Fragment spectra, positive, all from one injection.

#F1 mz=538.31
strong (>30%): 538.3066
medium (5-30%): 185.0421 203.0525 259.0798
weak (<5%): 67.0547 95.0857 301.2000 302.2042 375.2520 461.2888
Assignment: Small ions: 95.0857 C7H11+, 67.0547 C5H7+. Elutes at 5.6 min.

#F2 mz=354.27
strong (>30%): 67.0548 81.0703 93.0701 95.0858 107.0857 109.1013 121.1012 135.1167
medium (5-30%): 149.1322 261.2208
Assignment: Small ions: 149.1322 C11H17+, 135.1167 C10H15+, 109.1013 C8H13+, 107.0857 C8H11+, 95.0858 C7H11+, 93.0701 C7H9+, 81.0703 C6H9+, 67.0548 C5H7+. Elutes at 5.6 min.

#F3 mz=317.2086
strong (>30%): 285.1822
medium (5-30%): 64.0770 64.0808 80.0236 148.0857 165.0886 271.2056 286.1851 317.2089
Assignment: Unknown. Elutes at 5.6 min.

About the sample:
Organism or sample type: Euphorbiaceae
MS platform: Q-Exactive Plus
Preparation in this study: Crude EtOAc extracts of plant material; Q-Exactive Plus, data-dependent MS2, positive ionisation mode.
Method: Q-Exactive Plus, ddMS2, positive mode
Setting: New Caledonia
Extract: ethyl acetate
Material: plant crude extract
Study: New Caledonian Euphorbiaceae part1
Keywords: euphorbiaceae, new-caledonia
